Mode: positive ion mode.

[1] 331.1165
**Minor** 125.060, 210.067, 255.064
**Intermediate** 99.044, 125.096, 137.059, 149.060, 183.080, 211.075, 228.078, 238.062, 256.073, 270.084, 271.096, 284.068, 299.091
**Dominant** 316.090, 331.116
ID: Ion C18H19O6+, likely [M+H]+ of C18H18O6; structure open. RT = 3.6 min.
Peaks:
  99.044 C5H7O2+
  125.060 C7H9O2+
  137.059 C8H9O2+
  149.060 C9H9O2+
  183.080 C13H11O+
  211.075 C14H11O2+
  228.078 C14H12O3+•
  238.062 C15H10O3+•
  256.073 C15H12O4+•
  271.096 C16H15O4+
  284.068 C16H12O5+•
  299.091 C17H15O5+
  331.116 C18H19O6+ (precursor)

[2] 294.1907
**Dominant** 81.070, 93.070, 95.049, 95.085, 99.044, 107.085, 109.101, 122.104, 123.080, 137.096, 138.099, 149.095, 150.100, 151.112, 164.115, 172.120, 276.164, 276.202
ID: Ion C13H28NO6+, likely [M+NH4]+ of C13H24O6; structure open. RT = 3.6 min.
Peaks:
  81.070 C6H9+
  93.070 C7H9+
  95.049 C6H7O+
  95.085 C7H11+
  99.044 C5H7O2+
  107.085 C8H11+
  109.101 C8H13+
  123.080 C8H11O+
  137.096 C9H13O+
  149.095 C10H13O+
  151.112 C10H15O+

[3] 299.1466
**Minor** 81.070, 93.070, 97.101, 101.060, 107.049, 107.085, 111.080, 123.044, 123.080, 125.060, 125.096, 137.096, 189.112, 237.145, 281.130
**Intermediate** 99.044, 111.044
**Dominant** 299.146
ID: By mass alone: 137.096 C9H13O+, 123.080 C8H11O+, 111.080 C7H11O+, 107.085 C8H11+, 107.049 C7H7O+, 101.060 C5H9O2+, 99.044 C5H7O2+, 97.101 C7H13+, 93.070 C7H9+, 81.070 C6H9+. No confident formula. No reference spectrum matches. RT = 3.6 min

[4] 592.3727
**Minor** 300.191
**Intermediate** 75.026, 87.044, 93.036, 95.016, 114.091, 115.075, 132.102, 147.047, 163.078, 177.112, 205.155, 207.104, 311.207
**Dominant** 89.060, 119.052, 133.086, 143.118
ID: By mass alone: 143.118 C7H15N2O+, 133.086 C6H13O3+, 132.102 C6H14NO2+, 115.075 C6H11O2+, 114.091 C6H12NO+, 89.060 C4H9O2+, 87.044 C4H7O2+. Often a marker: 133.086 (polyethylene glycol unit), 89.060 (polyethylene glycol unit); isomers are possible. No confident formula. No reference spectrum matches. RT = 3.6 min

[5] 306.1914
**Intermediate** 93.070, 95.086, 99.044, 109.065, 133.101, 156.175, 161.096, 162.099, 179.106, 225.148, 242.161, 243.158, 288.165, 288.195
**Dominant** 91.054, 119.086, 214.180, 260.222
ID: By mass alone: 156.175 C10H22N+, 99.044 C5H7O2+, 95.086 C7H11+, 93.070 C7H9+, 91.054 C7H7+. Often a marker: 91.054 (benzyl or tropylium); isomers are possible. Formula candidates: C14H28NO6+ (77% of fragment height). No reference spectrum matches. RT = 3.6 min

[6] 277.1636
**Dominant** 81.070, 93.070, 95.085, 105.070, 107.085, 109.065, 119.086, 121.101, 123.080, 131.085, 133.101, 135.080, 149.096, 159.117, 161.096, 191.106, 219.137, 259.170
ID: Best ion formula, uncertain: C13H25O6+. Another ion of the same compound would help confirm this. RT = 3.6 min.
Peaks:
  81.070 C6H9+
  93.070 C7H9+
  95.085 C7H11+
  105.070 C8H9+
  107.085 C8H11+
  109.065 C7H9O+
  119.086 C9H11+
  121.101 C9H13+
  123.080 C8H11O+
  131.085 C10H11+
  133.101 C10H13+
  149.096 C10H13O+
  159.117 C12H15+
  161.096 C11H13O+
  191.106 C12H15O2+

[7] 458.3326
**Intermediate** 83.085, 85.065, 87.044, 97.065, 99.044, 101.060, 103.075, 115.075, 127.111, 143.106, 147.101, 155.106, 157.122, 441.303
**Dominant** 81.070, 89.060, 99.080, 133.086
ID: Ion C21H48NO9+, likely [M+NH4]+ of C21H44O9; structure open. Likely class: Organooxygen compounds. This scan alone may not settle the call. RT = 3.7 min.
Peaks:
  81.070 C6H9+
  83.085 C6H11+
  85.065 C5H9O+
  87.044 C4H7O2+
  89.060 C4H9O2+
  97.065 C6H9O+
  99.044 C5H7O2+
  99.080 C6H11O+
  101.060 C5H9O2+
  103.075 C5H11O2+
  115.075 C6H11O2+
  127.111 C8H15O+
  133.086 C6H13O3+
  143.106 C8H15O2+
  147.101 C7H15O3+
  155.106 C9H15O2+
  157.122 C9H17O2+

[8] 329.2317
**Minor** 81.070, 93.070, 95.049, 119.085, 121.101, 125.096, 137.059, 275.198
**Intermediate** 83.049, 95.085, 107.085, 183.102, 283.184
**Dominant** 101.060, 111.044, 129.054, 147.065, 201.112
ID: Ion C18H33O5+, likely [M+H]+ of C18H32O5; structure open. RT = 3.7 min.
Peaks:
  81.070 C6H9+
  83.049 C5H7O+
  93.070 C7H9+
  95.049 C6H7O+
  95.085 C7H11+
  101.060 C5H9O2+
  107.085 C8H11+
  111.044 C6H7O2+
  119.085 C9H11+
  121.101 C9H13+
  129.054 C6H9O3+
  137.059 C8H9O2+
  147.065 C6H11O4+
  183.102 C10H15O3+
  201.112 C10H17O4+

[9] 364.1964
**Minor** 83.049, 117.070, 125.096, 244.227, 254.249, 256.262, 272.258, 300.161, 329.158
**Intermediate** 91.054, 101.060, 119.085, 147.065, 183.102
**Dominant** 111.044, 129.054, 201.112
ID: [M+NH4]+ of C16H26O8; best candidate, uncertain: 6-[4-(5-carboxypentanoyloxy)butoxy]-6-oxohexanoic acid, O=C(O)CCCCC(=O)OCCCCOC(=O)CCCCC(=O)O. RT = 3.7 min.
Peaks:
  83.049 C5H7O+
  91.054 C7H7+
  101.060 C5H9O2+
  111.044 C6H7O2+
  117.070 C9H9+
  119.085 C9H11+
  129.054 C6H9O3+
  147.065 C6H11O4+
  183.102 C10H15O3+
  201.112 C10H17O4+
  329.158 C16H25O7+
Chance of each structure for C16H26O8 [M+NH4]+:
  6-[4-(5-carboxypentanoyloxy)butoxy]-6-oxohexanoic acid, O=C(O)CCCCC(=O)OCCCCOC(=O)CCCCC(=O)O, p=0.62
  6-[3-(5-carboxypentanoyloxy)butoxy]-6-oxohexanoic acid, CC(CCOC(=O)CCCCC(=O)O)OC(=O)CCCCC(=O)O, p=0.15
  something else, p=0.23

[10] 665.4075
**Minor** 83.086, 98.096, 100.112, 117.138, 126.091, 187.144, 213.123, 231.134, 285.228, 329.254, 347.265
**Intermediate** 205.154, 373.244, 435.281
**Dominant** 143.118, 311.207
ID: Best ion formula, uncertain: C29H57N6O11+. RT = 3.7 min.
Peaks:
  100.112 C6H14N+
  117.138 C6H17N2+
  126.091 C7H12NO+
  143.118 C7H15N2O+
  205.154 C9H21N2O3+
  213.123 C10H17N2O3+
  329.254 C16H33N4O3+
  373.244 C17H33N4O5+
  435.281 C19H39N4O7+

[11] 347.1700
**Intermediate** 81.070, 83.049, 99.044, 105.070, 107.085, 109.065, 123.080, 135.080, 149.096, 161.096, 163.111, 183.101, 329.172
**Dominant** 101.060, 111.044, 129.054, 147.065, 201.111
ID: Ion C16H27O8+, likely [M+H]+ of C16H26O8; structure open. This scan alone may not settle the call. RT = 3.7 min.
Peaks:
  81.070 C6H9+
  83.049 C5H7O+
  99.044 C5H7O2+
  101.060 C5H9O2+
  105.070 C8H9+
  107.085 C8H11+
  109.065 C7H9O+
  111.044 C6H7O2+
  123.080 C8H11O+
  129.054 C6H9O3+
  147.065 C6H11O4+
  149.096 C10H13O+
  161.096 C11H13O+
  163.111 C11H15O+
  183.101 C10H15O3+
  201.111 C10H17O4+
Chance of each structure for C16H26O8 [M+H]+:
  6-[4-(5-carboxypentanoyloxy)butoxy]-6-oxohexanoic acid, O=C(O)CCCCC(=O)OCCCCOC(=O)CCCCC(=O)O, p=0.38
  6-[3-(5-carboxypentanoyloxy)butoxy]-6-oxohexanoic acid, CC(CCOC(=O)CCCCC(=O)O)OC(=O)CCCCC(=O)O, p=0.12
  CC(COC(=O)CCCCC(=O)O)COC(=O)CCCCC(=O)O, p=0.04
  something else, p=0.46

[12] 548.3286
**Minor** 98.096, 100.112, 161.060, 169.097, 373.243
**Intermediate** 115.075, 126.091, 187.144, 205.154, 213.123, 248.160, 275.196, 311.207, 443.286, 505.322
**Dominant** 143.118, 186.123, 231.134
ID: Ion C24H46N5O9+, likely [M+H]+ of C24H45N5O9; structure open. RT = 3.7 min.
Peaks:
  98.096 C6H12N+
  100.112 C6H14N+
  115.075 C6H11O2+
  126.091 C7H12NO+
  143.118 C7H15N2O+
  161.060 C10H9O2+
  169.097 C8H13N2O2+
  186.123 C8H16N3O2+
  187.144 C9H19N2O2+
  205.154 C9H21N2O3+
  213.123 C10H17N2O3+
  231.134 C10H19N2O4+
  248.160 C10H22N3O4+
  275.196 C13H27N2O4+
  373.243 C17H33N4O5+
  443.286 C21H39N4O6+
  505.322 C23H45N4O8+

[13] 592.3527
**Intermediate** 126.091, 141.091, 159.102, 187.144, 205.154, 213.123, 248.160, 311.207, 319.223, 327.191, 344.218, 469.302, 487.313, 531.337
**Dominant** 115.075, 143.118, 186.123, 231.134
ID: Best ion formula, uncertain: C26H50N5O10+. RT = 3.7 min.
Peaks:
  115.075 C6H11O2+
  126.091 C7H12NO+
  141.091 C8H13O2+
  143.118 C7H15N2O+
  159.102 C8H15O3+
  186.123 C8H16N3O2+
  187.144 C9H19N2O2+
  205.154 C9H21N2O3+
  213.123 C10H17N2O3+
  231.134 C10H19N2O4+
  248.160 C10H22N3O4+
  319.223 C15H31N2O5+
  327.191 C16H27N2O5+
  344.218 C16H30N3O5+
  487.313 C23H43N4O7+
  531.337 C25H47N4O8+

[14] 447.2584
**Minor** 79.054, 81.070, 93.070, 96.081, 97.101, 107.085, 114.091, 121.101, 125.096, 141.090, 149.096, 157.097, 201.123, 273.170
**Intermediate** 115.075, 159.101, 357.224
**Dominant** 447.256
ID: By mass alone: 159.101 C8H15O3+, 157.097 C7H13N2O2+, 149.096 C10H13O+, 121.101 C9H13+, 115.075 C6H11O2+, 114.091 C6H12NO+, 107.085 C8H11+, 97.101 C7H13+, 96.081 C6H10N+, 93.070 C7H9+, 81.070 C6H9+, 79.054 C6H7+. No confident formula. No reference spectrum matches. RT = 3.8 min

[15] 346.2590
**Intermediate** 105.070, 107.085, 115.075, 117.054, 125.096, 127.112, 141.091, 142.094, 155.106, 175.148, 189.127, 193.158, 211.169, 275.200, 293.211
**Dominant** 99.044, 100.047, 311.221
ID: Ion C18H36NO5+, likely [M+NH4]+ of C18H32O5; structure open. This scan alone may not settle the call. RT = 3.8 min.
Peaks:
  99.044 C5H7O2+
  105.070 C8H9+
  107.085 C8H11+
  115.075 C6H11O2+
  117.054 C5H9O3+
  127.112 C8H15O+
  141.091 C8H13O2+
  155.106 C9H15O2+
  175.148 C13H19+
  189.127 C13H17O+
  211.169 C13H23O2+
  275.200 C18H27O2+
  293.211 C18H29O3+
  311.221 C18H31O4+

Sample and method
Organism listed for the study: Homo sapiens
Acquired on: Q Exactive
Preparation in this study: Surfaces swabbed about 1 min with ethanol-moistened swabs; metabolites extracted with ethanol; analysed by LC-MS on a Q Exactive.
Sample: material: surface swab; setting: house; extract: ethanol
Study: Homechem LCMS data
